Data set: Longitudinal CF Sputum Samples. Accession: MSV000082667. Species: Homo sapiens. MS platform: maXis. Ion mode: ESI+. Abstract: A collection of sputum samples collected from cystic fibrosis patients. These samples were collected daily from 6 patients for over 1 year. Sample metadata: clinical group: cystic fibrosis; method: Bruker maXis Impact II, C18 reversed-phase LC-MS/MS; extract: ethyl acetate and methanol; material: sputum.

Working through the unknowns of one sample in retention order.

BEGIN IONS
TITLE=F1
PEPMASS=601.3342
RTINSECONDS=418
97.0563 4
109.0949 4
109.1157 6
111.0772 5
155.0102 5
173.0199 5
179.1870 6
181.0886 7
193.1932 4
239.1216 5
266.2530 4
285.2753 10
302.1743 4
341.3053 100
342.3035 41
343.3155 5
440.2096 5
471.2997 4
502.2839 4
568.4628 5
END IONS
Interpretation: Tentative composition C27H54O12P+.

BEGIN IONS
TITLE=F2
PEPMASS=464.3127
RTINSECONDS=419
98.9791 8
155.0100 6 C3H8O5P+
292.2982 100 C20H38N+
293.3008 30
310.3086 41
311.3116 10
390.2780 8
446.3041 6
464.3130 8 C23H47NO6P+ precursor
END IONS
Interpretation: Tentatively the lipid LPE O-18:2 (C23H46NO6P, [M+H]+). A better scan would help confirm this. Estimated probability 0.54.

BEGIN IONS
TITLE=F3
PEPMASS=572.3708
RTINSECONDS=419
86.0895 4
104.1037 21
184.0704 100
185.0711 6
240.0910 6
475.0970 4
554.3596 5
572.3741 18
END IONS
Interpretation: Composition C30H55NO7P+; not identified further.

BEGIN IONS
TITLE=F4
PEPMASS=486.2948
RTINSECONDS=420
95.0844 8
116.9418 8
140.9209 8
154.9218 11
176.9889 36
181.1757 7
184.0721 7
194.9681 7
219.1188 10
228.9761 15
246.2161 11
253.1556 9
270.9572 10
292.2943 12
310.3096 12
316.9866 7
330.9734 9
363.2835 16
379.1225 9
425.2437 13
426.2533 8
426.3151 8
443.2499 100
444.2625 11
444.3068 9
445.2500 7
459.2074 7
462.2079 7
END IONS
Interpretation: Composition C23H46NNaO6P+; not identified further.

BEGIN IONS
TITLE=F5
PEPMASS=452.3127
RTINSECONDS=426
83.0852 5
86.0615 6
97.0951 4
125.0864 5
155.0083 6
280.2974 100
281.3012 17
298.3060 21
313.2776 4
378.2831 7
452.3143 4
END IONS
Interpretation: Tentative composition C22H47NO6P+. A better scan would help confirm this.

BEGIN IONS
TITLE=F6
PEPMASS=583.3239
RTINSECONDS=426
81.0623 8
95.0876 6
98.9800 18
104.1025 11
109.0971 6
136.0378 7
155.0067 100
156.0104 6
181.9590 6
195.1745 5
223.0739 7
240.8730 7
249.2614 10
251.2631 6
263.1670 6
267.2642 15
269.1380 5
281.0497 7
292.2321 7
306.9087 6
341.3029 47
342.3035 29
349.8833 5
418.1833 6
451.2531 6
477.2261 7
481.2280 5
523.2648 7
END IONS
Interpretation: Tentative composition C27H52O11P+. A better scan would help confirm this. Much of the strong signal is not assigned to this ion.

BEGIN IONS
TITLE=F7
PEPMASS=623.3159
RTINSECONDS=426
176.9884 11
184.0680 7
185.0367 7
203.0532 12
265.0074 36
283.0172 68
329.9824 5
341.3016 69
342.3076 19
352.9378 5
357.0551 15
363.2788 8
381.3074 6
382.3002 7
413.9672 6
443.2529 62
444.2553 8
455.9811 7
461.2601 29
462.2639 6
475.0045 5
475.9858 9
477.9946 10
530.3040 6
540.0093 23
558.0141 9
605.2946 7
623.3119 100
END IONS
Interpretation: Composition C27H53NaO12P+; not identified further.

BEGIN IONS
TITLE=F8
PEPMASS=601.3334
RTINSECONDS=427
98.9797 5
155.0061 12
341.3031 100 C21H41O3+
342.3071 27
END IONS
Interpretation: Tentatively the lipid LPI 18:0 (C27H53O12P, [M+H]+). Another ion of the same compound would help confirm this. Estimated probability 0.67.

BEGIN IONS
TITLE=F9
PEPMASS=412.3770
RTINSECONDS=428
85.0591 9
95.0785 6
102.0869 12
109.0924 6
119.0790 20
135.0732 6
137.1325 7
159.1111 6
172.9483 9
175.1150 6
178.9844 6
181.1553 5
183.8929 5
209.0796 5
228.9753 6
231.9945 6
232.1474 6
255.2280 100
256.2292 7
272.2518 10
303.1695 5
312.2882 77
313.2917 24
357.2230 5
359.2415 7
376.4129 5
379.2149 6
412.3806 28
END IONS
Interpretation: Composition C25H50NO3+; not identified further. A better scan would help confirm this. Much of the strong signal is not assigned to this ion.

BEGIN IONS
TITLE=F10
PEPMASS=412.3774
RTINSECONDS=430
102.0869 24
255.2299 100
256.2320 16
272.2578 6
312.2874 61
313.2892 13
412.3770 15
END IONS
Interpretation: Composition C25H50NO3+; not identified further. A better scan would help confirm this.

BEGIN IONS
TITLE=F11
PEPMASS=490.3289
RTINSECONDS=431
98.9797 4
107.0783 4
109.0967 5
121.0964 7
142.0221 5
149.1330 6 C11H17+
155.0070 13
206.1844 6
209.2081 4
318.3150 100 C22H40N+
319.3162 30
336.3262 52 C22H42NO+
337.3271 14
416.2909 11 C22H43NO4P+
417.2999 5
END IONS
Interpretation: Tentatively the lipid LPE O-20:3 (C25H48NO6P, [M+H]+). A better scan would help confirm this. Estimated probability 0.69.

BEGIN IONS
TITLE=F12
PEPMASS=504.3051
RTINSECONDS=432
97.0595 4
120.9599 10
123.1133 5
124.9972 7
164.0047 17
184.0696 15
190.9614 4
192.9747 5
219.2034 4
279.1519 4
338.9995 4
341.3037 100 C21H41O3+
342.3084 29
381.2997 6
461.2653 21
477.2186 5
END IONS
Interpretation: Likely the lipid LPE 18:0 (C23H48NO7P, [M+Na]+). Estimated probability 0.74.

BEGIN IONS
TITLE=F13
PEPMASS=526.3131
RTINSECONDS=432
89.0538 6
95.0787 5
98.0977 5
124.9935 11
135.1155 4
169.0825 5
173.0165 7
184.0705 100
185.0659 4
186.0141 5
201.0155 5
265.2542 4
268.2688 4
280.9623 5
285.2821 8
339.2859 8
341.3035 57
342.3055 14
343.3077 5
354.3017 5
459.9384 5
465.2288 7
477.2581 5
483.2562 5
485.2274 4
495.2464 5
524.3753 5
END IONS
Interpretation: Tentative composition C24H49NO9P+.

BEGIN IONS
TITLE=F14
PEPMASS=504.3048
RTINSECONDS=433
85.0574 7
89.0547 8
120.9590 25
123.0380 9
124.9970 8
128.1522 9
164.0069 18 C2H8NNaO4P+
214.0003 6
228.9713 6
233.1142 8
277.1141 8
285.2687 11
293.1634 5
303.3024 8
308.9443 6
328.1044 8
339.3059 7
341.3034 100 C21H41O3+
342.2997 28 C20H40NO3+
357.0715 6
362.2820 6
363.2822 6
461.2737 10
462.2621 6
475.2502 7
483.2674 6
485.2552 6
495.2308 6
END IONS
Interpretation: Tentatively the lipid LPE 18:0 (C23H48NO7P, [M+Na]+). A better scan would help confirm this. Estimated probability 0.69.

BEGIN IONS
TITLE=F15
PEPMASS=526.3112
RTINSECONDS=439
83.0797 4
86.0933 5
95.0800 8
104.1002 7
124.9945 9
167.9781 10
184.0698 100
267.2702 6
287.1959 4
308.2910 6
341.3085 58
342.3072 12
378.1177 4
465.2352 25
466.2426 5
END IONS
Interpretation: Composition C24H49NO9P+; not identified further. A better scan would help confirm this.

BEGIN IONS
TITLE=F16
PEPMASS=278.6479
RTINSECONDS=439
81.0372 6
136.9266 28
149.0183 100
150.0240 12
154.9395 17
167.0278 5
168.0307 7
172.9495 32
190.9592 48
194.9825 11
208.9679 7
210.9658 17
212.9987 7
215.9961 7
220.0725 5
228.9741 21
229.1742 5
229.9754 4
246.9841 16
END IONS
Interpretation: Likely inorganic or metal-containing ion. A better scan would help confirm this. Estimated probability 0.78.

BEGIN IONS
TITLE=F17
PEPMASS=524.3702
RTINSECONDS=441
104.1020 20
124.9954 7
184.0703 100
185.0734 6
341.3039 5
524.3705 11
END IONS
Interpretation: Composition C26H55NO7P+; not identified further. A better scan would help confirm this.

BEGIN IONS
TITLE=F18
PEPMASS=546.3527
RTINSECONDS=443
104.1021 19
146.9777 20
184.0708 20
341.3005 16
342.3050 5
487.2787 100 C23H45NaO7P+
488.2838 29
489.2866 5
546.3560 14 C26H54NNaO7P+ precursor
END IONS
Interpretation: Likely the lipid LPC 18:0 (C26H54NO7P, [M+Na]+). Estimated probability 0.86.

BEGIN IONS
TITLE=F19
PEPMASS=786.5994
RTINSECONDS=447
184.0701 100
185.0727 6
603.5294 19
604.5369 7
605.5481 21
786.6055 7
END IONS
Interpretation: Tentative composition C44H85NO8P+. Another ion of the same compound would help confirm this.
